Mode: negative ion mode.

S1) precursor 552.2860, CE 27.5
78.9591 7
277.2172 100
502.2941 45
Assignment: A weak lead: LPC 18:3, C26H48NO7P, [M+Cl]-. Estimated probability 0.60.
Assigned peaks: 277.2172 C18H29O2-

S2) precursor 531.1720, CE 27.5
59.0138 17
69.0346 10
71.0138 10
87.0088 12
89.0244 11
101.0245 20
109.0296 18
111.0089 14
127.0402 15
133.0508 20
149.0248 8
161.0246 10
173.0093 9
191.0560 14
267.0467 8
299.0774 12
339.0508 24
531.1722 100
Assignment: Ion C23H31O14-, likely [M-H]- of C23H32O14; structure open. Estimated probability 0.85.
Assigned peaks: 59.0138 C2H3O2- | 69.0346 C4H5O- | 71.0138 C3H3O2- | 87.0088 C3H3O3- | 89.0244 C3H5O3- | 101.0245 C4H5O3- | 109.0296 C6H5O2- | 111.0089 C5H3O3- | 127.0402 C6H7O3- | 133.0508 C5H9O4- | 149.0248 C8H5O3- | 161.0246 C9H5O3- | 173.0093 C6H5O6- | 191.0560 C7H11O6- | 299.0774 C13H15O8- | 531.1722 C23H31O14- (precursor)

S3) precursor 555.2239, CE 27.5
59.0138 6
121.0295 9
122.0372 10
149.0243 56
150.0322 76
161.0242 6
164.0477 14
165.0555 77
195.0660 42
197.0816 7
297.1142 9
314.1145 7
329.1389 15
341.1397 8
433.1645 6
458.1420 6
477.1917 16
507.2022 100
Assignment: [M-H]- of C30H36O10; a weak lead is COc1cc(C(O)C(CO)Oc2ccc(C3Oc4c(OC)cc(CCCO)cc4C3CO)cc2OC)ccc1O or something close to it. Estimated probability 0.52.
Assigned peaks: 59.0138 C2H3O2- | 121.0295 C7H5O2- | 122.0372 C7H6O2-• | 149.0243 C8H5O3- | 150.0322 C8H6O3-• | 161.0242 C9H5O3- | 164.0477 C9H8O3-• | 165.0555 C9H9O3- | 195.0660 C10H11O4- | 197.0816 C10H13O4- | 297.1142 C18H17O4- | 341.1397 C20H21O5- | 477.1917 C28H29O7- (C2H6O3 lost) | 507.2022 C29H31O8- (CH4O2 lost)
Candidates for C30H36O10 [M-H]-, with the chance of each: 33% COc1cc(C(O)C(CO)Oc2ccc(C3Oc4c(OC)cc(CCCO)cc4C3CO)cc2OC)ccc1O | 9% COc1cc(CC2COC(c3ccc(OC(CO)C(O)c4ccc(O)c(OC)c4)c(OC)c3)C2CO)ccc1O | 4% COc1cc(C(O)C(CO)Oc2ccc(C3c4cc(O)c(OC)cc4CC(CO)C3CO)cc2OC)ccc1O | 54% none of these

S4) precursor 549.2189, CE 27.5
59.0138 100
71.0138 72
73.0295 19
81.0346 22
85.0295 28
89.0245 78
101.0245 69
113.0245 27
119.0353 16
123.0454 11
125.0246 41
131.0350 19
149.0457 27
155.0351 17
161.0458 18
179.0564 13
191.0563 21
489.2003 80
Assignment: Ion C24H37O14-, likely [M+CH3COO]- of C22H34O12; structure open. Estimated probability 0.74.
Assigned peaks: 59.0138 C2H3O2- | 71.0138 C3H3O2- | 73.0295 C3H5O2- | 81.0346 C5H5O- | 85.0295 C4H5O2- | 89.0245 C3H5O3- | 101.0245 C4H5O3- | 113.0245 C5H5O3- | 119.0353 C4H7O4- | 123.0454 C7H7O2- | 125.0246 C6H5O3- | 131.0350 C5H7O4- | 149.0457 C5H9O5- | 155.0351 C7H7O4- | 161.0458 C6H9O5- | 179.0564 C6H11O6- | 191.0563 C7H11O6-

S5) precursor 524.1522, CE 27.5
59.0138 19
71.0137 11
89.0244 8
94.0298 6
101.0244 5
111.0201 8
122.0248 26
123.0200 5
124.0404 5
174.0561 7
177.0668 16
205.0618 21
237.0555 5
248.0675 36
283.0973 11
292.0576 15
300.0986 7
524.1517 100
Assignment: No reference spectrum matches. Formula candidates: C22H26N3O12- (96% of fragment height). By mass alone: 124.0404 C6H6NO2-, 123.0200 C5H3N2O2-, 111.0201 C4H3N2O2-, 101.0244 C4H5O3-, 94.0298 C5H4NO-, 89.0244 C3H5O3-, 71.0137 C3H3O2-, 59.0138 C2H3O2-.

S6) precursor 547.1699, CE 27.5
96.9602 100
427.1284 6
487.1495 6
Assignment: Best ion formula, uncertain: C20H35O15S-. Estimated probability 0.58.
Assigned peaks: 96.9602 HO4S- | 427.1284 C16H27O11S- (C4H8O4 lost) | 487.1495 C18H31O13S- (C2H4O2 lost)

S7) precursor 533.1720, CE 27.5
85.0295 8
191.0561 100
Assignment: Best ion formula, uncertain: C19H33O17-. Estimated probability 0.82.
Assigned peaks: 85.0295 C4H5O2- | 191.0561 C7H11O6-

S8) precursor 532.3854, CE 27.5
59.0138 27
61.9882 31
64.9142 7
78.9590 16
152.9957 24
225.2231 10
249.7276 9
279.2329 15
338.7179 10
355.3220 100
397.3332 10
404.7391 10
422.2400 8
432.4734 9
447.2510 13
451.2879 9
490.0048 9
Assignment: Best ion formula, uncertain: C28H54NO8-. Estimated probability 0.76.
Assigned peaks: 59.0138 C2H3O2- | 225.2231 C15H29O- | 279.2329 C18H31O2- | 355.3220 C22H43O3- (C6H11NO5 lost) | 397.3332 C24H45O4- (C4H9NO4 lost)

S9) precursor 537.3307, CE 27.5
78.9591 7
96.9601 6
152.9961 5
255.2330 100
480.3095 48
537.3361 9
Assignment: Ion C25H50N2O8P-, likely [M-H]- of C25H51N2O8P; structure open. Class: Glycerophospholipids. Estimated probability 0.83.
Assigned peaks: 78.9591 O3P- | 152.9961 C3H6O5P- | 255.2330 C16H31O2- | 480.3095 C23H47NO7P- (C2H3NO lost) | 537.3361 C25H50N2O8P- (precursor)
Candidates for C25H51N2O8P [M-H]-, with the chance of each: 15% CCCCCCCCCCCCCCCC(=O)OCC(COP(=O)(O)OCCN(C)C)OC(=O)NC (in silico) | 85% none of these

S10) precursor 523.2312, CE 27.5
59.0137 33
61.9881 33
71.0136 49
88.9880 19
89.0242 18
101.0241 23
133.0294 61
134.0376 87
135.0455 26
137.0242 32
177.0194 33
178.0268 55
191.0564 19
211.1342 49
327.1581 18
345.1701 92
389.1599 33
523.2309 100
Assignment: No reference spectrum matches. No confident formula. By mass alone: 137.0242 C7H5O3-, 89.0242 C3H5O3-, 71.0136 C3H3O2-, 59.0137 C2H3O2-.

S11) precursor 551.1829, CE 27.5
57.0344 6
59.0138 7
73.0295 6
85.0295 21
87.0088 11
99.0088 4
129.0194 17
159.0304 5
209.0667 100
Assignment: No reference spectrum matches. Formula candidates: C32H27N2O7- (96% of fragment height). By mass alone: 159.0304 C6H7O5-, 129.0194 C5H5O4-, 87.0088 C3H3O3-, 85.0295 C4H5O2-, 73.0295 C3H5O2-, 59.0138 C2H3O2-, 57.0344 C3H5O-.

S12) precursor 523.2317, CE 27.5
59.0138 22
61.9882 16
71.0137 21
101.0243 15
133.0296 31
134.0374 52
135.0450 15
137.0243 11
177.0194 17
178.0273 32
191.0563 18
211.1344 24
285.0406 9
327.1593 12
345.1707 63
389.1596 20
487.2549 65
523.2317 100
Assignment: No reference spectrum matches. No confident formula. Losses from the precursor: HCl to 487.2549. By mass alone: 137.0243 C7H5O3-, 101.0243 C4H5O3-, 71.0137 C3H3O2-, 59.0138 C2H3O2-.

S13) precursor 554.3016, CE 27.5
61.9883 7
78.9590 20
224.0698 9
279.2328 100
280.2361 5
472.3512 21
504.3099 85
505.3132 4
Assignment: Likely the lipid LPC 18:2 (C26H50NO7P, [M+Cl]-). Estimated probability 0.70.
Assigned peaks: 279.2328 C18H31O2-

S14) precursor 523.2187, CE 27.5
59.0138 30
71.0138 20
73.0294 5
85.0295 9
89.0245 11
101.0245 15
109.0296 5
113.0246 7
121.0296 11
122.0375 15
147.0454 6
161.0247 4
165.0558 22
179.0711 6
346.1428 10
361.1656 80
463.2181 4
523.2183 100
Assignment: [M-H]- of C26H36O11; a weak lead is Secoisolariciresinol monoglucoside, COc1cc(CC(CO)C(COC2OC(CO)C(O)C(O)C2O)Cc2ccc(O)c(OC)c2)ccc1O or something close to it. Class: Lignan glycosides. Estimated probability 0.57.
Assigned peaks: 59.0138 C2H3O2- | 71.0138 C3H3O2- | 73.0294 C3H5O2- | 85.0295 C4H5O2- | 89.0245 C3H5O3- | 101.0245 C4H5O3- | 109.0296 C6H5O2- | 113.0246 C5H5O3- | 121.0296 C7H5O2- | 122.0375 C7H6O2-• | 147.0454 C9H7O2- | 161.0247 C9H5O3- | 165.0558 C9H9O3- | 179.0711 C10H11O3- | 346.1428 C19H22O6-• | 361.1656 C20H25O6- (C6H10O5 lost) | 523.2183 C26H35O11- (precursor)
Candidates for C26H36O11 [M-H]-, with the chance of each: 57% Secoisolariciresinol monoglucoside, COc1cc(CC(CO)C(COC2OC(CO)C(O)C(O)C2O)Cc2ccc(O)c(OC)c2)ccc1O | 43% none of these

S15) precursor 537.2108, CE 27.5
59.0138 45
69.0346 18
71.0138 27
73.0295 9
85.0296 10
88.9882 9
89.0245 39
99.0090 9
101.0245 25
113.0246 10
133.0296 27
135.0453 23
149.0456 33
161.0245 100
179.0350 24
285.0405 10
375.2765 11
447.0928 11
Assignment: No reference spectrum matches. Formula candidates: C23H38O12P- (89% of fragment height). Assuming C23H38O12P-: assigned ions: 285.0405 C15H9O6-, 179.0350 C9H7O4-, 161.0245 C9H5O3-, 149.0456 C5H9O5-, 135.0453 C8H7O2-, 133.0296 C8H5O2-, 113.0246 C5H5O3-, 101.0245 C4H5O3-, 99.0090 C4H3O3-, 89.0245 C3H5O3-, 88.9882 C2HO4-, 85.0296 C4H5O2-, 73.0295 C3H5O2-, 71.0138 C3H3O2-, 69.0346 C4H5O-, 59.0138 C2H3O2-.
